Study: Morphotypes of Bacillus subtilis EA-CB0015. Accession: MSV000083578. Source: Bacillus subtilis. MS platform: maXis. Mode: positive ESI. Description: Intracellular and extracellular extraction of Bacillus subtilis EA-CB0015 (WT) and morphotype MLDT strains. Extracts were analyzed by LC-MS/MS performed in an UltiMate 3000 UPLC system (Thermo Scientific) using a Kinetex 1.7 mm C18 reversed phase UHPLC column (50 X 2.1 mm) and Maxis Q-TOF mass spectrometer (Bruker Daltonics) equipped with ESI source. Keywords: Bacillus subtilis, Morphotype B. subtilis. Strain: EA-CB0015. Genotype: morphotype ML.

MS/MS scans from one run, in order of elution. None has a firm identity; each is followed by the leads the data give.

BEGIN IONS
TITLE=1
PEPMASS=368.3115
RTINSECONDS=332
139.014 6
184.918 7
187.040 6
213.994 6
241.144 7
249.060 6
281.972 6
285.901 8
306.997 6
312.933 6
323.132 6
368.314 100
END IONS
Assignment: Composition C20H43NNaO3+; not identified further. This ion alone may not settle the call.

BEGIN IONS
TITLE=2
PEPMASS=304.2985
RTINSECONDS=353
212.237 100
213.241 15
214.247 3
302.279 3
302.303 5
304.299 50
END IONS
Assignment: Composition C21H38N+; not identified further. Likely class: Benzene and substituted derivatives. This scan alone may not settle the call.
Fragment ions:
  212.237 = C14H30N+ (loss of C7H8)
  304.299 = C21H38N+ precursor

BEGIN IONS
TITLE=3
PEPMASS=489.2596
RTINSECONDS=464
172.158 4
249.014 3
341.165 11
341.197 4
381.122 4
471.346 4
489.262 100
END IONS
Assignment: Best ion formula, uncertain: C29H38NaO5+. This ion alone may not settle the call.

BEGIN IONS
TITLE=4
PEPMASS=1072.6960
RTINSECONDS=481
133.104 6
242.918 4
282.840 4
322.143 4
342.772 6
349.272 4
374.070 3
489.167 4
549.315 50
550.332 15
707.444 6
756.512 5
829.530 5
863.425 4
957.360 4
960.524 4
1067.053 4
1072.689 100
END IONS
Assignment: Best ion formula, uncertain: C54H95N7NaO13+. This scan alone may not settle the call.

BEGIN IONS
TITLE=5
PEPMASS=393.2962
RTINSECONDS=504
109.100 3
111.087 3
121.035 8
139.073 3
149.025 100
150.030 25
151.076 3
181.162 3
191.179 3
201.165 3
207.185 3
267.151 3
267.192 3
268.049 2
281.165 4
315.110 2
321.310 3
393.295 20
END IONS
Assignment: C22H42NaO4+; most likely C22H42O4 as [M+Na]+. No structure assigned. Much of the strong signal is not assigned to this ion.

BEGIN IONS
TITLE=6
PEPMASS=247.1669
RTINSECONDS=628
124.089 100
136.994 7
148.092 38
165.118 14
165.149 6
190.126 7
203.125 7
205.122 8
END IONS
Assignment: Best ion formula, uncertain: C12H19N6+. This scan alone may not settle the call. Much of the strong signal is not assigned to this ion.
